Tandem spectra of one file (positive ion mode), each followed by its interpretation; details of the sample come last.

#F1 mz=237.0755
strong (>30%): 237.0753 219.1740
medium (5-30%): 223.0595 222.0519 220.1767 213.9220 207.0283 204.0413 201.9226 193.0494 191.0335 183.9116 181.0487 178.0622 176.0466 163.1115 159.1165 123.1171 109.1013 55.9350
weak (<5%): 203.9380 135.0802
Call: By mass alone: 135.0802 C9H11O+. Retention time: 212 s.

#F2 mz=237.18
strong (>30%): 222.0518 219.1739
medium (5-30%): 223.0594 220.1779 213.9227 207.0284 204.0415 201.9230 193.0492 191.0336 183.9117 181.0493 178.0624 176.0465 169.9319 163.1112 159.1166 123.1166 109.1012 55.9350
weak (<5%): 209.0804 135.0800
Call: No confident match or formula. Retention time: 212 s.

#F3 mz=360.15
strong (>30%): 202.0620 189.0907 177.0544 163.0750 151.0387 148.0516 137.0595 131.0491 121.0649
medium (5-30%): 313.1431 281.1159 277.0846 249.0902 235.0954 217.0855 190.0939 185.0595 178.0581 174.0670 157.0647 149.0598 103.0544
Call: By mass alone: 157.0647 C11H9O+, 131.0491 C9H7O+, 121.0649 C8H9O+, 103.0544 C8H7+. Retention time: 214 s.

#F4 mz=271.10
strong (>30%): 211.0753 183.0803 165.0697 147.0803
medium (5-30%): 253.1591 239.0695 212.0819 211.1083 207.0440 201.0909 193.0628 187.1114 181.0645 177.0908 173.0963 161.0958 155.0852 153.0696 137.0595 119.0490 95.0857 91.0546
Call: By mass alone: 147.0803 C10H11O+, 119.0490 C8H7O+, 95.0857 C7H11+, 91.0546 C7H7+. Commonly read as 91.0546 (benzyl or tropylium), though other structures fit. Retention time: 214 s.

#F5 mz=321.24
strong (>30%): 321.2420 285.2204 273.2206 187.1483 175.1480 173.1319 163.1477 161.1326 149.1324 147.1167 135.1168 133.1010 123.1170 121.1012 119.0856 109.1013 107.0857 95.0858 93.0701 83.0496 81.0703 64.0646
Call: By mass alone: 123.1170 C9H15+, 121.1012 C9H13+, 119.0856 C9H11+, 109.1013 C8H13+, 107.0857 C8H11+, 95.0858 C7H11+, 93.0701 C7H9+, 83.0496 C5H7O+, 81.0703 C6H9+. Retention time: 215 s.

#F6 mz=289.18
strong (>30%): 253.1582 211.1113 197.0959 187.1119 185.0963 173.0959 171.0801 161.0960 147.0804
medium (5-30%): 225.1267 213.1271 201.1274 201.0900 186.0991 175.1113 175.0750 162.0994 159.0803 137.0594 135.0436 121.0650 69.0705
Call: By mass alone: 173.0959 C12H13O+, 161.0960 C11H13O+, 159.0803 C11H11O+, 147.0804 C10H11O+, 121.0650 C8H9O+, 69.0705 C5H9+. Retention time: 215 s.

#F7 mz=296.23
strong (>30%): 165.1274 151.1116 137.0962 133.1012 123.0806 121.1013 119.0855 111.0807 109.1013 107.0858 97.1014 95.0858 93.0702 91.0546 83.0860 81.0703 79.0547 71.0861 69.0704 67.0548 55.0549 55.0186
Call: The ion is C18H31O3+. What was isolated is the M+1 isotope of that ion. Estimated probability 0.95. Retention time: 215 s.

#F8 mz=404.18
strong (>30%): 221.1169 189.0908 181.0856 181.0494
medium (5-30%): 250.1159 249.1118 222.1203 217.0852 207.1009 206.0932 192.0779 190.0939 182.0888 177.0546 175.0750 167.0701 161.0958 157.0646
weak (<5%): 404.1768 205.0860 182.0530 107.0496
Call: Best ion formula, uncertain: C22H27O7+. What was isolated is the M+1 isotope of that ion. Estimated probability 0.51. Retention time: 215 s.

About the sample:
Species: Euphorbiaceae
Instrument: Q-Exactive Plus
Preparation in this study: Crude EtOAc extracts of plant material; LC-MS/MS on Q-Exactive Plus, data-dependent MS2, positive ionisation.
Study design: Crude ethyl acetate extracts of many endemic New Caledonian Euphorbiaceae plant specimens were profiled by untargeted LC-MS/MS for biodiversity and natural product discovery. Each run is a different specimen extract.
Method: Q-Exactive Plus, ddMS2, positive mode
Extract: ethyl acetate
Setting: New Caledonia
Material: plant crude extract
Title: New Caledonian Euphorbiaceae part2
MassIVE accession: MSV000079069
